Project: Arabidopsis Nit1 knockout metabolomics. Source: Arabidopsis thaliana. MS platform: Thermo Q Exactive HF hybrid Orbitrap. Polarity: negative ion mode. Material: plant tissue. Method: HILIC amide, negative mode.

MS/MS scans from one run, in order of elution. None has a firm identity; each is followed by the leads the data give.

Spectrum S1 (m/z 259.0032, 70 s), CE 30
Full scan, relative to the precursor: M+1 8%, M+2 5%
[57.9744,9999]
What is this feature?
Reads as inorganic or metal-containing ion. A better scan would help confirm this.

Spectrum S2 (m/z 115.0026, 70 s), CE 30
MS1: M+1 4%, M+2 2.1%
[115.0026,9999](C4H3O4- precursor) [71.0126,5131](C3H3O2-) [50.1334,345] [103.5792,340]
[93.6958,325] [60.5140,306] [65.3914,296]
Identity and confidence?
[M-H]- of C4H4O4; best candidate, uncertain: Fumaric acid, O=C(O)C=CC(=O)O. A better scan would help confirm this.
Candidates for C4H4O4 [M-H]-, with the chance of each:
- Fumaric acid, O=C(O)C=CC(=O)O 0.62
- none of these 0.38

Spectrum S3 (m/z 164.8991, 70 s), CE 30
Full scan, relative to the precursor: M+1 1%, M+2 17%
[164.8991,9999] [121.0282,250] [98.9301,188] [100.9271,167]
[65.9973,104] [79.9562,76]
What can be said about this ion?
Reads as inorganic or metal-containing ion.

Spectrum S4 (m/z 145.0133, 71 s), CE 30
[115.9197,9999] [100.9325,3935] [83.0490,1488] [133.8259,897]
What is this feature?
Reads as inorganic or metal-containing ion. The spectrum may be mixed.

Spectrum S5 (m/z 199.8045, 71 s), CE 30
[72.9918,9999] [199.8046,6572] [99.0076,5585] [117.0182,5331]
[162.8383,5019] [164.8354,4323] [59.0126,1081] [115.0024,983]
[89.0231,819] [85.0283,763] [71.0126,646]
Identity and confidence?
Reads as inorganic or metal-containing ion. A better scan would help confirm this. The spectrum may be mixed.

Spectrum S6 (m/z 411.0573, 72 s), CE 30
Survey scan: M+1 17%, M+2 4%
[267.0513,9999] [195.0656,6659](C10H11O4-) [148.0157,5444] [180.0421,5107]
[163.0393,3227](C9H7O3-) [195.0302,3037] [235.0247,1800] [237.0407,1741]
[339.0723,1599] [207.0299,1332] [263.0561,1230] [191.0336,1037](C10H7O4-)
[177.0183,966](C9H5O4-) [179.0343,958](C9H7O4-) [266.0430,947] [175.0392,926](C10H7O3-)
[367.0671,912] [222.0166,907] [383.0644,865] [176.0108,734]
[252.0277,705] [151.0394,690](C8H7O3-)
Which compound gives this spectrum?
Ion formula probably C17H15O12-.

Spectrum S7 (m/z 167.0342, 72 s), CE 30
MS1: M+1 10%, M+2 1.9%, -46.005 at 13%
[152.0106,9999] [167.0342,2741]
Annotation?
Ion formula probably C8H7O4-. A better scan would help confirm this.

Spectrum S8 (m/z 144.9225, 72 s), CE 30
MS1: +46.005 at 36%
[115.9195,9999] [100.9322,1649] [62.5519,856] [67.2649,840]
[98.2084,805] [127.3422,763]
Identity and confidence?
Reads as inorganic or metal-containing ion.

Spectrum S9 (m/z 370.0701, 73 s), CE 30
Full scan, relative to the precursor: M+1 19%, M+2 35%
[274.0726,9999] [241.0745,8041] [174.0162,4816](C3H9ClNO5-) [198.0559,3003](C12H8NO2-)
[257.0691,2822] [156.0058,2817](C3H7ClNO4-) [242.0819,2700](C14H12NO3-) [113.9949,2469](CH5ClNO3-)
[156.0446,2261](C10H6NO-) [334.0941,1913] [186.0553,1819](C11H8NO2-) [243.0533,1712]
[115.0026,1618](C4H3O4-) [99.0078,1557](C4H3O3-) [116.0493,1328](C8H6N-) [170.0609,1313](C11H8NO-)
[240.0672,1291] [212.0714,1208](C13H10NO2-) [228.0663,1153](C13H10NO3-) [158.0606,1124](C10H8NO-)
[258.0777,1080] [175.0246,1055](C6H7O6-)
Identity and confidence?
C16H17ClNO7-; most likely C16H17NO7 as [M+Cl]-. No structure assigned. Another ion of the same compound would help confirm this.

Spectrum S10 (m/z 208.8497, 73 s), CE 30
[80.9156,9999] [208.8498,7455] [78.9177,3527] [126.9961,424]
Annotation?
Reads as inorganic or metal-containing ion.

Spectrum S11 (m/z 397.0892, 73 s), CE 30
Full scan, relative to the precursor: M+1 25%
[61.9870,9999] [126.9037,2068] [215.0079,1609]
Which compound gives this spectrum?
Candidate ion formulas, none certain: C16H17N2O10- (75% of fragment height).

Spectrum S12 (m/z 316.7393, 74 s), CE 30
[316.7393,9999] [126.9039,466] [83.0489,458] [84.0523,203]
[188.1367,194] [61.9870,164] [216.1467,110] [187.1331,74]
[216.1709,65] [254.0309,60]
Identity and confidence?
Reads as inorganic or metal-containing ion. A better scan would help confirm this.

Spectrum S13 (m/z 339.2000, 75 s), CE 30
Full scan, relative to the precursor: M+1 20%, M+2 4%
[339.2000,9999](C19H31O3S- precursor) [184.0194,154] [183.0108,106](C8H7O3S-)
What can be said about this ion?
C19H31O3S-; most likely C19H32O3S as [M-H]-. No structure assigned.

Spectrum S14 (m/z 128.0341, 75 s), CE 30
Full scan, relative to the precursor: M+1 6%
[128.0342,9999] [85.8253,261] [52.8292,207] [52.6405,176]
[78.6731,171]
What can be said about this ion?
Ion formula probably C5H6NO3-. A better scan would help confirm this.

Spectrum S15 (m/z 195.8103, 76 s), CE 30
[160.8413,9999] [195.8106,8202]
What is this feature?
Reads as inorganic or metal-containing ion.

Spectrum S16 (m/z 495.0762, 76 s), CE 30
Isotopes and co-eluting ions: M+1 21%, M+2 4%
[112.9844,9999](C2F3O2-) [68.9944,4841](CF3-)
What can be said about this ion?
C19H18F3O12-; most likely C17H18O10 as [M+CF3COO]-. No structure assigned. Another ion of the same compound would help confirm this.

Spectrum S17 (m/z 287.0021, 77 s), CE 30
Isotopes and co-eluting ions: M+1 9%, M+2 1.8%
[112.9845,9999](C2F3O2-) [68.9944,3774](CF3-)
Annotation?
[M+CF3COO]- of C6H6O6; best candidate, uncertain: Dehydroascorbic acid, O=C1OC(C(O)CO)C(=O)C1=O. Another ion of the same compound would help confirm this.

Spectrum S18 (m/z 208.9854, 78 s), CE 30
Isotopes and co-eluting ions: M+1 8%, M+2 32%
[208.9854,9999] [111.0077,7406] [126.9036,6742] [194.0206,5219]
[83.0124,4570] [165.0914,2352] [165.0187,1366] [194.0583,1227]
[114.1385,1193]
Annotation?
Ion formula probably C6H6ClO6-. Another ion of the same compound would help confirm this.

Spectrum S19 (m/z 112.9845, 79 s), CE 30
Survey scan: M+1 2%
[68.9944,9999](CF3-) [112.9845,461](C2F3O2- precursor)
Identity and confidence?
Likely Trifluoroacetic acid, O=C(O)C(F)(F)F (C2HF3O2, [M-H]-).
Candidates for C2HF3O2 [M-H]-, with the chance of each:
- Trifluoroacetic acid, O=C(O)C(F)(F)F 0.82
- none of these 0.18

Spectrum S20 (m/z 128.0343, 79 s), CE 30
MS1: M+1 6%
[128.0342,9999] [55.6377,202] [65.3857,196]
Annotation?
Ion formula probably C5H6NO3-. A better scan would help confirm this.

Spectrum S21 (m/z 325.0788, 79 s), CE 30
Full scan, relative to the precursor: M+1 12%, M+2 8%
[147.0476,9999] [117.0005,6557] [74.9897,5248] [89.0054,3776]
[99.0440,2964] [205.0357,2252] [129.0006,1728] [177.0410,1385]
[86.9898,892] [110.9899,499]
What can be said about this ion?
Candidate ion formulas, none certain: C13H17N4O2S2- (100% of fragment height); C12H21O6S2- (100% of fragment height).

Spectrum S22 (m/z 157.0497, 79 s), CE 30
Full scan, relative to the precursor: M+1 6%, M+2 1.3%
[113.0597,9999](C6H9O2-) [157.0497,1417](C7H9O4- precursor)
Identity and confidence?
Ion formula probably C7H9O4-. Another ion of the same compound would help confirm this.
